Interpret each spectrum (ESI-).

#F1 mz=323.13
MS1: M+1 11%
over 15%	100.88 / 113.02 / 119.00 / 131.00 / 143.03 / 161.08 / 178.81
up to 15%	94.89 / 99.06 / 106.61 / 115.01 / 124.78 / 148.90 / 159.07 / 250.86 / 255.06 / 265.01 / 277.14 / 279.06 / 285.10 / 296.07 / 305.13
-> Tentative composition C13H23O9-. This spectrum alone may not be enough to confirm it. It comes off at 2076 s. Energy setting: 35.

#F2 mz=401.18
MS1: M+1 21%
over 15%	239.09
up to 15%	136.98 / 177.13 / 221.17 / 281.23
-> Tentative composition C19H29O9-. This spectrum alone may not be enough to confirm it. It comes off at 2473 s. Energy setting: 35.

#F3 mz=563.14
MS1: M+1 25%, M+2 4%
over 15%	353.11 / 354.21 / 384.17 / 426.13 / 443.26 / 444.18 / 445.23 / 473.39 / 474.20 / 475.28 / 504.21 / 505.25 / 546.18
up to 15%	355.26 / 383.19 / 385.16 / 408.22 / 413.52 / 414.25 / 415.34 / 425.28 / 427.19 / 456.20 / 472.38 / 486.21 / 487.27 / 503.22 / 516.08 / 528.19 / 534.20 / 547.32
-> Tentative composition C26H27O14-. This spectrum alone may not be enough to confirm it. It comes off at 2359 s. Energy setting: 35.

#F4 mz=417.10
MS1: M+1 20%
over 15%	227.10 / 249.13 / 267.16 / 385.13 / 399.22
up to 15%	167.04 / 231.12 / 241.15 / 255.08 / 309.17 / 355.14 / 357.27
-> Tentative composition C17H21O12-. This spectrum alone may not be enough to confirm it. It comes off at 2127 s. Energy setting: 35.

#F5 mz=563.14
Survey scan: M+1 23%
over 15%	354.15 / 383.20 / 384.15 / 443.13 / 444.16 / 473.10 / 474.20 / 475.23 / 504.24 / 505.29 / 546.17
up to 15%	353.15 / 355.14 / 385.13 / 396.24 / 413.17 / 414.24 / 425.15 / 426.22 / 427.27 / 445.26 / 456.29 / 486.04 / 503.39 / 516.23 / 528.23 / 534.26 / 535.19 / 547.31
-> Tentative composition C26H27O14-. This spectrum alone may not be enough to confirm it. It comes off at 2363 s. Energy setting: 35.

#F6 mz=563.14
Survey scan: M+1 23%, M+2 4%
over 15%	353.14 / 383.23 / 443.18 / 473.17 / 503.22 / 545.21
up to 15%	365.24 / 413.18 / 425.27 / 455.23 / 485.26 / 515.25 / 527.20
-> Tentative composition C26H27O14-. This spectrum alone may not be enough to confirm it. It comes off at 2345 s. Energy setting: 35.

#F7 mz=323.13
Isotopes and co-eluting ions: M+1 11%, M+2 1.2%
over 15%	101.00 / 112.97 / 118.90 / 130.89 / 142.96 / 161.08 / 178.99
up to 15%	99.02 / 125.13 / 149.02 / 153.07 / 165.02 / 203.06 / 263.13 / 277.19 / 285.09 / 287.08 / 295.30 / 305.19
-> Tentative composition C13H23O9-. This spectrum alone may not be enough to confirm it. It comes off at 2073 s. Energy setting: 35.

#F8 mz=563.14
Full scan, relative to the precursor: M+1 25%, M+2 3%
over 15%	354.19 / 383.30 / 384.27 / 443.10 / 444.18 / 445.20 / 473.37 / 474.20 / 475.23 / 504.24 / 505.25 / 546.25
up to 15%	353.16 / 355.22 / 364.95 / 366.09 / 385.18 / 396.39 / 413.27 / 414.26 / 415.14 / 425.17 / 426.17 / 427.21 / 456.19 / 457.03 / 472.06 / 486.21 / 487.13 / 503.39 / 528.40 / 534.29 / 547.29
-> Tentative composition C26H27O14-. This spectrum alone may not be enough to confirm it. It comes off at 2358 s. Energy setting: 35.

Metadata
Listed for the study as a whole: food metagenome, blank sample
Acquired on: LTQ-FT (Thermo Fisher Scientific)
Sample metadata: food: Bread; organism: food metagenome
Data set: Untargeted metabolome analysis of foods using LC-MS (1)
